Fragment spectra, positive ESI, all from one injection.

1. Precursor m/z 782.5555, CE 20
184.0711 100 C5H15NO4P+
146.9798 15
780.5430 14
782.5596 8 C44H81NO8P+ precursor
597.4712 5
736.1328 4
136.0744 4
113.0942 4
656.7433 3
185.0745 3
723.4855 3
86.0950 3
608.8806 3
310.1051 3
469.2644 2
598.5459 2
626.5760 2
71.0715 2
Call: Best ion formula, uncertain: C44H81NO8P+. Class: Glycerophospholipids. RT = 12.2 min

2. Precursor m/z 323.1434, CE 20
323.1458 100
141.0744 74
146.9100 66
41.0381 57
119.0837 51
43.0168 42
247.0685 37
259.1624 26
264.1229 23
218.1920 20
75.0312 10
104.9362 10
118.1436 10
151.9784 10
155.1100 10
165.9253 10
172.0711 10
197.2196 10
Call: By mass alone: 43.0168 C2H3O+, 41.0381 C3H5+. No formula scored well. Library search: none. RT = 13.1 min

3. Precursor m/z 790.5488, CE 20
184.0707 100 C5H15NO4P+
788.6647 23
186.0776 16
605.5424 13
788.6052 13
41.0386 9 C3H5+
163.1393 9
185.0784 8 C9H13O4+
519.1534 8
123.1169 7 C9H15+
185.0654 7 C5H13O7+
298.1694 7
597.4764 6
124.9983 6 C2H6O4P+
762.0986 6
96.0885 6
153.1292 6
653.5971 6 C41H81O5+
Call: Best ion formula, uncertain: C42H81NO10P+. RT = 12.1 min

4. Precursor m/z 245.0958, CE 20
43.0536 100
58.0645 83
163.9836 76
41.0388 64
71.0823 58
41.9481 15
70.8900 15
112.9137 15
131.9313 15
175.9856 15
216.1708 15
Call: By mass alone: 58.0645 C3H8N+, 43.0536 C3H7+, 41.0388 C3H5+. No formula scored well. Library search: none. RT = 12.2 min

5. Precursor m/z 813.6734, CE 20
184.0708 100 C5H15NO4P+
813.6727 14 C47H94N2O6P+ precursor
185.0735 7
811.6533 3
811.5891 3
83.0833 2
86.0949 2
67.0539 2
146.9792 2
436.1949 2
103.0526 1
631.5547 1
343.1765 1
809.2676 1
380.9083 1
737.2429 1
811.5362 1
652.5927 1
Call: Probably SM 42:2;O2, C47H93N2O6P, as [M+H]+. RT = 13.0 min

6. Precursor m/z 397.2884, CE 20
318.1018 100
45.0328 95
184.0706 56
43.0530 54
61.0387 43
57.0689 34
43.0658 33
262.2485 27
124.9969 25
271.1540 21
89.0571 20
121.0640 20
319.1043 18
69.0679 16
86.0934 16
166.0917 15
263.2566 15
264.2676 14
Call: By mass alone: 69.0679 C5H9+, 57.0689 C4H9+, 45.0328 C2H5O+, 43.0530 C3H7+. No formula scored well. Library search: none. The spectrum may be mixed. RT = 13.1 min

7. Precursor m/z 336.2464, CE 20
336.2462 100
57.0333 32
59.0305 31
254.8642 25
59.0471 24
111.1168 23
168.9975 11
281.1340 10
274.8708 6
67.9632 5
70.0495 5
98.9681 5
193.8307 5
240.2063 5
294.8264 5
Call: By mass alone: 111.1168 C8H15+, 59.0471 C3H7O+, 57.0333 C3H5O+. No formula scored well. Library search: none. RT = 12.9 min

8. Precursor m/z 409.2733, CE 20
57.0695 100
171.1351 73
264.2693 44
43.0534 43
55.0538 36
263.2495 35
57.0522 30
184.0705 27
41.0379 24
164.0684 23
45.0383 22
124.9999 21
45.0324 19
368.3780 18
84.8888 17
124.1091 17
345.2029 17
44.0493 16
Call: By mass alone: 57.0695 C4H9+, 55.0538 C4H7+, 45.0324 C2H5O+, 44.0493 C2H6N+, 43.0534 C3H7+, 41.0379 C3H5+. No formula scored well. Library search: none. RT = 12.6 min

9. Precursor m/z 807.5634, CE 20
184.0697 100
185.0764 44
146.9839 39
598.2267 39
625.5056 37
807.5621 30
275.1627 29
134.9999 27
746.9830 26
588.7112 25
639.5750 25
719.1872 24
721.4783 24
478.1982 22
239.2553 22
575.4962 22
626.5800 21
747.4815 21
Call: Best ion formula, uncertain: C46H81NO8P+. What was isolated is the M+1 isotope of that ion. RT = 12.9 min

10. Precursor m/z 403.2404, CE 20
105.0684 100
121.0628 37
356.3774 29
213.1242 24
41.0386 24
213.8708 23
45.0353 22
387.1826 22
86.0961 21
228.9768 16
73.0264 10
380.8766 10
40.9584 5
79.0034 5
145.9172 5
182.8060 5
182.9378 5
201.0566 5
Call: By mass alone: 86.0961 C5H12N+, 73.0264 C3H5O2+, 41.0386 C3H5+. Often a marker: 86.0961 (leucine or isoleucine immonium); isomers are possible. No formula scored well. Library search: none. The spectrum may be mixed. RT = 12.3 min

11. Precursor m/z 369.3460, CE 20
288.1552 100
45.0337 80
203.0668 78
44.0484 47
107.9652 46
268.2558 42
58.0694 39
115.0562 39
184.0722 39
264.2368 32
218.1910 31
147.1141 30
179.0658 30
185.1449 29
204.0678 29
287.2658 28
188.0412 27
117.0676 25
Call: By mass alone: 45.0337 C2H5O+, 44.0484 C2H6N+. No formula scored well. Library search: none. The spectrum may be mixed. RT = 12.7 min

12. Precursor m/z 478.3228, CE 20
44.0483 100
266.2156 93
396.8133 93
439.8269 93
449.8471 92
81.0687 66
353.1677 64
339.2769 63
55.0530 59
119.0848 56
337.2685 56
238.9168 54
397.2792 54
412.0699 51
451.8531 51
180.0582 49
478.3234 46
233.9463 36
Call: By mass alone: 55.0530 C4H7+, 44.0483 C2H6N+. No formula scored well. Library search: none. RT = 13.5 min

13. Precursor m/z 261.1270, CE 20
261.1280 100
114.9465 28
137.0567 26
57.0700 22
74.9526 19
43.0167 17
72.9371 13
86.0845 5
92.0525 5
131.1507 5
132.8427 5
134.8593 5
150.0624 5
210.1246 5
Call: By mass alone: 57.0700 C4H9+, 43.0167 C2H3O+. No formula scored well. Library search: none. RT = 13.2 min

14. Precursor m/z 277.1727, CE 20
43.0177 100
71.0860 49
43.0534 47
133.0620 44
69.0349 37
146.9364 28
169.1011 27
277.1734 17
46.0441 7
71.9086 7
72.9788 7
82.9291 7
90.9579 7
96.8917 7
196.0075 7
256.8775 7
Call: By mass alone: 71.0860 C5H11+, 69.0349 C4H5O+, 43.0534 C3H7+, 43.0177 C2H3O+. Candidate ion formulas, none certain: C12H25N2O5+, score 0.22. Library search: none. RT = 12.8 min

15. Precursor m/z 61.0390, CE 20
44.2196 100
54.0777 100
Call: Best ion formula, uncertain: CH5N2O+. A better scan would help confirm this. Some main peaks are unassigned, so the spectrum may be mixed. RT = 12.0 min

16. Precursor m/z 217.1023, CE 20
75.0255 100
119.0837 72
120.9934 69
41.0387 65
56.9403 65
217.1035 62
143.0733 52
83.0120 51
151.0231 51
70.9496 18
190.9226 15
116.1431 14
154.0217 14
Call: By mass alone: 41.0387 C3H5+. No formula scored well. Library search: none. RT = 12.5 min

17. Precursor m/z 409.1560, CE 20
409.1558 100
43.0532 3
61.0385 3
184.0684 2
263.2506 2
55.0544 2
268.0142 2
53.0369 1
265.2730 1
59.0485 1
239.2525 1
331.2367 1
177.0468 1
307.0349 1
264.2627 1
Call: Best ion formula, uncertain: C22H26NaO6+. Another ion of the same compound would help confirm this. RT = 12.2 min

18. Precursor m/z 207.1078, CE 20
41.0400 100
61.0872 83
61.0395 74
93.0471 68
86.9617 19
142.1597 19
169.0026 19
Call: By mass alone: 41.0400 C3H5+. No formula scored well. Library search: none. RT = 12.8 min

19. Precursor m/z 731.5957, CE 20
184.0712 100 C5H15NO4P+
704.7395 16
125.9703 13
185.0695 11
69.0321 11 C4H5O+
86.0945 9 C5H12N+
97.0276 9 C5H5O2+
435.3022 9
589.5481 8
673.3461 7
702.7504 6
266.2718 6
412.7720 5
729.4145 5
184.8884 5
718.1179 4
442.2921 2
42.9310 2
Call: Best ion formula, uncertain: C41H84N2O6P+. RT = 12.8 min

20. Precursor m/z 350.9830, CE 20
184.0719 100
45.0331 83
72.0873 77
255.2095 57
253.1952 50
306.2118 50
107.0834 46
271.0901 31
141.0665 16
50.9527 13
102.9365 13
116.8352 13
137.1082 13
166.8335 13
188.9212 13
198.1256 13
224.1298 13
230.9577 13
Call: By mass alone: 137.1082 C8H13N2+, 45.0331 C2H5O+. No formula scored well. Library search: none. RT = 12.8 min

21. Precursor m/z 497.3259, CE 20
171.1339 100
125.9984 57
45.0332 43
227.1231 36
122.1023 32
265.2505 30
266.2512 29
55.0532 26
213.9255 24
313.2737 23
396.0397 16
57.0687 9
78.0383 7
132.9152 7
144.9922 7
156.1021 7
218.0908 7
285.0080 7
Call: By mass alone: 57.0687 C4H9+, 55.0532 C4H7+, 45.0332 C2H5O+. No formula scored well. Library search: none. RT = 12.6 min

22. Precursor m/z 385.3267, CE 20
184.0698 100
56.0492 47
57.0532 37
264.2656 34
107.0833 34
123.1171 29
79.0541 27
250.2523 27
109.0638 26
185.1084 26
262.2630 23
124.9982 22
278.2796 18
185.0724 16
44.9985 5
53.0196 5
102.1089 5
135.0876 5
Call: By mass alone: 123.1171 C9H15+, 56.0492 C3H6N+. No formula scored well. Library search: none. RT = 13.1 min

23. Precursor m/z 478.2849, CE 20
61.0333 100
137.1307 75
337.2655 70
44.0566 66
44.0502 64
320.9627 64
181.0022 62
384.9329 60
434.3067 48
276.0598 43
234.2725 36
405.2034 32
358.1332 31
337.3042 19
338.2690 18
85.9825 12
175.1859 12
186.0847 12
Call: Losses from the precursor: C2H8NO4P to 337.2655. By mass alone: 44.0502 C2H6N+. No formula scored well. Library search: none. RT = 13.6 min

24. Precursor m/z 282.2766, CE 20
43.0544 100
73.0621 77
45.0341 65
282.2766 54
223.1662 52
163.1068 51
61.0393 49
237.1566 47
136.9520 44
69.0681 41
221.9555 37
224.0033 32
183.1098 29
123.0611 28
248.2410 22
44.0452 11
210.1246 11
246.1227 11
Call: By mass alone: 69.0681 C5H9+, 45.0341 C2H5O+, 43.0544 C3H7+. No formula scored well. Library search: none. RT = 12.7 min

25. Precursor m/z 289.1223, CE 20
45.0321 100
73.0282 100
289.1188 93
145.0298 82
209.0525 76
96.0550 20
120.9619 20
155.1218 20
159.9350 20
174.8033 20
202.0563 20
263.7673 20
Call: By mass alone: 73.0282 C3H5O2+, 45.0321 C2H5O+. No formula scored well. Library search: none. RT = 12.8 min

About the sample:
Source: Homo sapiens
Acquired on: Bruker TIMS tof MS
Study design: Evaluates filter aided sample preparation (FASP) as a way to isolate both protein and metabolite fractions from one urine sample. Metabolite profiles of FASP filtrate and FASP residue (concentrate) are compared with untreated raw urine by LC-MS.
Material: urine
Extract: FASP filtrate
Sample metadata: sample source: Urine; chromatography: Reversed phase; Bruker Intensity Solo 1.8 C18-2 (2.1 × 100 mm 1.8 μm 90 Å); factor: Metabolite peak Area
Study: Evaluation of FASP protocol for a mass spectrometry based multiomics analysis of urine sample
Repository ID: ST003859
